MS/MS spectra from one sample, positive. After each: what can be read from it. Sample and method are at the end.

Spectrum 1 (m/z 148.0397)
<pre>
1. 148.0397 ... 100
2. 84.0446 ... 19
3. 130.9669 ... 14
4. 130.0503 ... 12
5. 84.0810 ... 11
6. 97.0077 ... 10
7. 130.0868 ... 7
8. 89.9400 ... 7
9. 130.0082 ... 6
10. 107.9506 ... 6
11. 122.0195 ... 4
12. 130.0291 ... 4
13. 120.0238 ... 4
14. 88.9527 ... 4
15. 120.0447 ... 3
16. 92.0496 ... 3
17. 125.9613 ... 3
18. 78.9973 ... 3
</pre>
Neutral losses: H2O to 130.0291, CO to 120.0447. Best ion formula, uncertain: C8H6NO2+. This spectrum alone may not be enough to confirm it. RT 2.1 min.

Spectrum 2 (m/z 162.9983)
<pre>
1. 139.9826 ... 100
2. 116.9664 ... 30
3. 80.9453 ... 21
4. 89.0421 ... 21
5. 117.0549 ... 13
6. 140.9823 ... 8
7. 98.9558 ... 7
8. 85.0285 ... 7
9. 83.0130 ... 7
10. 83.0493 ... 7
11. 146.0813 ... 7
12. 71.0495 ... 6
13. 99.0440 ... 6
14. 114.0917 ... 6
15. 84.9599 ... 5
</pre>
Reads as inorganic or metal-containing ion. This scan alone may not settle the call. RT 2.1 min.

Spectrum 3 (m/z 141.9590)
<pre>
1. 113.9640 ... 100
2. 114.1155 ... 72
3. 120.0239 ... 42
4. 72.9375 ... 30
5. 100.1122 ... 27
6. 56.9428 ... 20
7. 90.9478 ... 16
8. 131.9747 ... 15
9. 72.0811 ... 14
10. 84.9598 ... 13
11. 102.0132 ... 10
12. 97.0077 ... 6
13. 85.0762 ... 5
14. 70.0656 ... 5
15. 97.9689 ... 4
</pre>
Reads as inorganic or metal-containing ion. RT 2.0 min.

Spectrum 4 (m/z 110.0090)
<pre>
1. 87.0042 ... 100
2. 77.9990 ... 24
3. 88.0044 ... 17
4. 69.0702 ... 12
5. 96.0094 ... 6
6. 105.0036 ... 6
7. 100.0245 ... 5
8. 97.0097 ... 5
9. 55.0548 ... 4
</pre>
Reads as magnesium adduct ion (MgC3H4NO2+). RT 2.2 min.

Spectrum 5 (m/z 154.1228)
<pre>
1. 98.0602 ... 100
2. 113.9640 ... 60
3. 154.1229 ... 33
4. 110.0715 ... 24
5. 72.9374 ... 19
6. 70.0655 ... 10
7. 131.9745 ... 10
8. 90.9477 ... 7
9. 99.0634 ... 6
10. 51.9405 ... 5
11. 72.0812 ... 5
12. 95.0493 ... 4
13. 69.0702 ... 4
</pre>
Neutral losses: C4H8 to 98.0602. C9H16NO+; most likely C9H15NO as [M+H]+. No structure assigned. RT 2.0 min.

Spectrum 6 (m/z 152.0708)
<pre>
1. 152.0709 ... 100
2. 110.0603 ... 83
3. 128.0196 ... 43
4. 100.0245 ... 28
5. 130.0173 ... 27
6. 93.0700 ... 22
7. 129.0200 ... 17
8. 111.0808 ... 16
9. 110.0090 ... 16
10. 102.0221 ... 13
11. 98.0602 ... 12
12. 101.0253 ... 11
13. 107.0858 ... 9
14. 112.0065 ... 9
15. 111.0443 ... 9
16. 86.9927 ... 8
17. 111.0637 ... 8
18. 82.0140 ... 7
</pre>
Neutral losses: C2H2O to 110.0603. Tentatively Acetaminophen, CC(=O)Nc1ccc(O)cc1 (C8H9NO2, [M+H]+). RT 2.1 min.

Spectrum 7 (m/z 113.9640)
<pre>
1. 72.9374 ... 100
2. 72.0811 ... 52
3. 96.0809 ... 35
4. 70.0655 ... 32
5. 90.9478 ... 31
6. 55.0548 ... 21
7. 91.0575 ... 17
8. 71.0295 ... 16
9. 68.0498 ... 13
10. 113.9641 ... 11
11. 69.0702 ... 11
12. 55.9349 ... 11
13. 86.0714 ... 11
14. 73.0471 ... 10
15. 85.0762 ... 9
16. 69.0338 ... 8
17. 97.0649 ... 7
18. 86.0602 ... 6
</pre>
Reads as iron adduct ion (FeC2H4NO+). This scan alone may not settle the call. RT 2.1 min.

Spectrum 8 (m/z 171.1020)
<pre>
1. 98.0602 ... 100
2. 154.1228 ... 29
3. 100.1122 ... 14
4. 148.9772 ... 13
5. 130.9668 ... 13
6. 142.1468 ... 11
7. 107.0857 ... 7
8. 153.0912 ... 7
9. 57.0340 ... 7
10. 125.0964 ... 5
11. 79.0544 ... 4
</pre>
Best ion formula, uncertain: C9H15O3+. Some main peaks are unassigned, so the spectrum may be mixed. RT 2.0 min.

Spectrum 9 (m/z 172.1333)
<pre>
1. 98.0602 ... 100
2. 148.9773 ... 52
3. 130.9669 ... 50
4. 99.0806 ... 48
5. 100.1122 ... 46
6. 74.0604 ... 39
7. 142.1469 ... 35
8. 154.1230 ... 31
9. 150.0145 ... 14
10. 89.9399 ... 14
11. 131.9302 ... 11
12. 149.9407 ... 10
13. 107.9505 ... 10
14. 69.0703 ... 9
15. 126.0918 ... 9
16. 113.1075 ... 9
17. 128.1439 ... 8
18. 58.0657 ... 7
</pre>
Neutral losses: H2O to 154.1230. C9H18NO2+; most likely C9H17NO2 as [M+H]+. No structure assigned. RT 2.1 min.

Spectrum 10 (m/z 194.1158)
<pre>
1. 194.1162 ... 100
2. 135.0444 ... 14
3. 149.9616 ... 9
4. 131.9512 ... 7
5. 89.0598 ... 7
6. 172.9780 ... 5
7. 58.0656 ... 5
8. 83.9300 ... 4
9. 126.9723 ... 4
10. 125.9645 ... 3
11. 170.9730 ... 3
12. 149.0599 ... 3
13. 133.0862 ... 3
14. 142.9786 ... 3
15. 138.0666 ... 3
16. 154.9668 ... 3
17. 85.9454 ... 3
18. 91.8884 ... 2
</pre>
Fragments with one fitting formula: 138.0666 C6H8N3O+, 133.0862 C6H13O3+, 89.0598 C4H9O2+, 58.0656 C3H8N+. No confident formula. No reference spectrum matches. RT 1.9 min.

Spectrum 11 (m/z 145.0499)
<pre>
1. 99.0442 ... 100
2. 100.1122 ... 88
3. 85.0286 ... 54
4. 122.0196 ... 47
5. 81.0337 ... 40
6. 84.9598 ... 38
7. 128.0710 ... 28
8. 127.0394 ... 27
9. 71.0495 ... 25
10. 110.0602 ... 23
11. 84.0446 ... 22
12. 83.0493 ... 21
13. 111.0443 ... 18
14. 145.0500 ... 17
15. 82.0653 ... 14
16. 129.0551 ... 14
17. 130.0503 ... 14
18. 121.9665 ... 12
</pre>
Neutral losses: H2O to 127.0394, CH2O2 to 99.0442, C2H4O2 to 85.0286, CH2O2 + H2O to 81.0337. Fragments: 127.0394 C6H7O3+, 99.0442 C5H7O2+, 85.0286 C4H5O2+, 83.0493 C5H7O+, 81.0337 C5H5O+, 71.0495 C4H7O+. Ion formula C6H9O4+; adduct and structure open. RT 1.9 min.

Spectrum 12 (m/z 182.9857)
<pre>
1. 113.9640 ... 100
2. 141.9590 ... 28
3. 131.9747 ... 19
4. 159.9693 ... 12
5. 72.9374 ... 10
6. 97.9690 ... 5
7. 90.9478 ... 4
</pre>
Reads as inorganic or metal-containing ion. RT 2.0 min.

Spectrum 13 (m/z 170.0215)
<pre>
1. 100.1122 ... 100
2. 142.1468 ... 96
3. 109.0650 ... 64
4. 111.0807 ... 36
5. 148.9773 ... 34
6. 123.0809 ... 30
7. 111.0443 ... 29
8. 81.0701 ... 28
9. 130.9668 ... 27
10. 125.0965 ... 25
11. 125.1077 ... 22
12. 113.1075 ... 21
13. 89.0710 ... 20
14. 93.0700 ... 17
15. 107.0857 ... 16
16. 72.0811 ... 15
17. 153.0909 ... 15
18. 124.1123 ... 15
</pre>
No confident formula. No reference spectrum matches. RT 2.1 min.

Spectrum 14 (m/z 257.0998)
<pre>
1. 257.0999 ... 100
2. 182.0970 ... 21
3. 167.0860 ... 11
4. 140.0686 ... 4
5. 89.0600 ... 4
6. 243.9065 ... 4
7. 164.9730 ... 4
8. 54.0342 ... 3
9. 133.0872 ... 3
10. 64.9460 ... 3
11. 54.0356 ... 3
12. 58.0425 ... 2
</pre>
Ion formula C10H18NaO6+; adduct and structure open. This ion alone may not settle the call. RT 2.1 min.

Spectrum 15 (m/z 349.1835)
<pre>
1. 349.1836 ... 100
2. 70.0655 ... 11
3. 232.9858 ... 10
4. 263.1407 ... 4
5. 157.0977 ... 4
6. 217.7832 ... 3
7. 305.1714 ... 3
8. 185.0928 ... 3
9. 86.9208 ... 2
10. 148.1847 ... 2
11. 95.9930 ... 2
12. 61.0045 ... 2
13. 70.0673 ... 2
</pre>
Fragments with one fitting formula: 157.0977 C7H13N2O2+, 70.0655 C4H8N+. No confident formula. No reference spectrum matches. RT 2.2 min.

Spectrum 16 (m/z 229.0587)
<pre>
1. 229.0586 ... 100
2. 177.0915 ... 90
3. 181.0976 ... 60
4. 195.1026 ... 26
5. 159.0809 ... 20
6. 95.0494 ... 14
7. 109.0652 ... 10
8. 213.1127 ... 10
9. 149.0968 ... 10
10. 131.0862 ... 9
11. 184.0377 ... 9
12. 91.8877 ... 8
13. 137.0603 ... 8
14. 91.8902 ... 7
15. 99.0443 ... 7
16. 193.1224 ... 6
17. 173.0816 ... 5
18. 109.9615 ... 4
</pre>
Fragments with one fitting formula: 137.0603 C8H9O2+, 109.0652 C7H9O+, 99.0443 C5H7O2+, 95.0494 C6H7O+. No confident formula. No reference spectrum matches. RT 2.2 min.

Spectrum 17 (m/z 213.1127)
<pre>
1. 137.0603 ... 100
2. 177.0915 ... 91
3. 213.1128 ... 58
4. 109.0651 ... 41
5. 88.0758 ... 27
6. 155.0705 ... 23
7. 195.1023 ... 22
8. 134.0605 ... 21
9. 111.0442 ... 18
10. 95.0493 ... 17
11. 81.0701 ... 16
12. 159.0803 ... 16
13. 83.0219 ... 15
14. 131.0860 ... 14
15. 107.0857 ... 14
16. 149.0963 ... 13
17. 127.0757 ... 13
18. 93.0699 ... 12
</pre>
Neutral losses: H2O to 195.1023, 2 H2O to 177.0915, 3 H2O to 159.0803, C5H8O4 to 81.0701. Fragments with one fitting formula: 155.0705 C8H11O3+, 137.0603 C8H9O2+, 111.0442 C6H7O2+, 109.0651 C7H9O+, 88.0758 C4H10NO+. No confident formula. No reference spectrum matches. RT 2.2 min.

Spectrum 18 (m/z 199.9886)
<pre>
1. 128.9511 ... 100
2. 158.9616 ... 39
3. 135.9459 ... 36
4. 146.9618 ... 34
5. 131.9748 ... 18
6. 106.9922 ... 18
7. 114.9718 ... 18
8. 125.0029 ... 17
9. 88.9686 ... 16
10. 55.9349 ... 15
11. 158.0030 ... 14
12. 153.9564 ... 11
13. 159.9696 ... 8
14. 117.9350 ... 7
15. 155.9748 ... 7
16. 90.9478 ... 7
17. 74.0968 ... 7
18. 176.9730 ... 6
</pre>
Reads as inorganic or metal-containing ion. RT 2.1 min.

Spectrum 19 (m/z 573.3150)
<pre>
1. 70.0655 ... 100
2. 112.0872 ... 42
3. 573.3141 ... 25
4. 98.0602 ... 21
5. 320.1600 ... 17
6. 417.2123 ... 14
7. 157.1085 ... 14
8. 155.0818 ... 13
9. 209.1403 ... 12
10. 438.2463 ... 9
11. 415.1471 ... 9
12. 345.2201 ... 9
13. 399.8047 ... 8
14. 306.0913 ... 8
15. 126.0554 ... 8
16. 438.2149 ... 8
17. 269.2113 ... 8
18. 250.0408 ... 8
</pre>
C27H41N8O6+; most likely C27H40N8O6 as [M+H]+. No structure assigned. Class: Polypeptides. RT 2.2 min.
Possible structures for C27H40N8O6 [M+H]+ (probability): NC(N)=NCCCC(N)C(=O)N1CCCC1C(=O)N1CCCC1C(=O)NCC(=O)NC(Cc1ccccc1)C(=O)O: 0.43; NC(N)=NCCCC(N)C(=O)NCC(=O)N1CCCC1C(=O)N1CCCC1C(=O)NC(Cc1ccccc1)C(=O)O: 0.07; other: 0.50

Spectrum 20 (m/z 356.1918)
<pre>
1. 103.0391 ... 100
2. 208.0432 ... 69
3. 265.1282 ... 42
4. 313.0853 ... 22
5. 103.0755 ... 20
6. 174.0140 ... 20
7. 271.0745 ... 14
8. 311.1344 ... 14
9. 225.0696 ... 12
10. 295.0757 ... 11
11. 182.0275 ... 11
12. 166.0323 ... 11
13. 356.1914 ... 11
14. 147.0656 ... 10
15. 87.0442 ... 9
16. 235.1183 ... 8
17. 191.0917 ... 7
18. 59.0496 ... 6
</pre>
Neutral losses: C2H7N to 311.1344, C3H9NO2 to 265.1282. Tentatively CCOC(=O)COCCOCCOCCOCCOCC(=O)O (C14H26O9, [M+NH4]+). Class: Carboxylic acids and derivatives. This scan alone may not settle the call. RT 1.9 min.
Possible structures for C14H26O9 [M+NH4]+ (probability): CCOC(=O)COCCOCCOCCOCCOCC(=O)O: 0.64; other: 0.36

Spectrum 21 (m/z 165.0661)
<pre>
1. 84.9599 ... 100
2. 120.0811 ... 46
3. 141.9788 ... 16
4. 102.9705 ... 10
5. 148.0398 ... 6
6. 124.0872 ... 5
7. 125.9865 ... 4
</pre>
No confident formula. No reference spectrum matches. RT 2.2 min.

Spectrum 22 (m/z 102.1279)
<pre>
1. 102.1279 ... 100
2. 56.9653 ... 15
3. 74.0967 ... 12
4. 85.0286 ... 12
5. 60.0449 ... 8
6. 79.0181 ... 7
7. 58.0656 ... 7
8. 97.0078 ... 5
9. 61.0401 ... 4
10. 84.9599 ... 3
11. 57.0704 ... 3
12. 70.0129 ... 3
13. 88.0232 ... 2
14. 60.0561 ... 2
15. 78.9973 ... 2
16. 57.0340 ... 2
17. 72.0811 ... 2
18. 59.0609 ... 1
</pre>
Neutral losses: C2H4 to 74.0967, C2H7N to 57.0704. C6H16N+; most likely C6H15N as [M+H]+. No structure assigned. RT 2.1 min.

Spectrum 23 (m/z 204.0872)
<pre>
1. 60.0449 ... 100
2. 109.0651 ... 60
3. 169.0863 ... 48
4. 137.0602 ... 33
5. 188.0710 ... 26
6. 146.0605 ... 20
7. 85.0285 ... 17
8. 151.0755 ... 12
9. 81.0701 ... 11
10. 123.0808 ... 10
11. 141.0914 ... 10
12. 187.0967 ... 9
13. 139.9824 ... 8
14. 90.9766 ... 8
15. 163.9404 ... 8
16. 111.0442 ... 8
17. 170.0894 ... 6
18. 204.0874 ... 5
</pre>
Best ion formula, uncertain: C8H14NO5+. This spectrum alone may not be enough to confirm it. RT 2.2 min.

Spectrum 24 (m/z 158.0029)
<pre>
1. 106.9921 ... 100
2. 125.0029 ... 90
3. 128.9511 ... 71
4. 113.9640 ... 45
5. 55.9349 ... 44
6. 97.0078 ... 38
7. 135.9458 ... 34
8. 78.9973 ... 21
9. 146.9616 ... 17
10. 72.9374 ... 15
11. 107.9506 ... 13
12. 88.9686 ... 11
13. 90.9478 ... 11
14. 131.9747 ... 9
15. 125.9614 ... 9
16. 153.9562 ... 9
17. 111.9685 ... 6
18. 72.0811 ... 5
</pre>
Reads as iron adduct ion (FeC5H10O2+). This scan alone may not settle the call. RT 1.9 min.

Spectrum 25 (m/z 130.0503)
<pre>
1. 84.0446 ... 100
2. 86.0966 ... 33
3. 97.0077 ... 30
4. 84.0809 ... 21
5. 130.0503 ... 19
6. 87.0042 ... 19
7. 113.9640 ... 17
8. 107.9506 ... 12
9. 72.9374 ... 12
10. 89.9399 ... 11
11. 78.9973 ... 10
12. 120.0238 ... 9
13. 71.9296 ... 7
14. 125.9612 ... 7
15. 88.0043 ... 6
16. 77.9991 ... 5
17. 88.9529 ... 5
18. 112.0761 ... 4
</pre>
Neutral losses: CH2O2 to 84.0446. Ion formula C5H8NO3+; adduct and structure open. May be an in-source fragment. Some main peaks are unassigned, so the spectrum may be mixed. RT 1.9 min.

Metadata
Species: Homo sapiens
Acquired on: Q Exactive
Study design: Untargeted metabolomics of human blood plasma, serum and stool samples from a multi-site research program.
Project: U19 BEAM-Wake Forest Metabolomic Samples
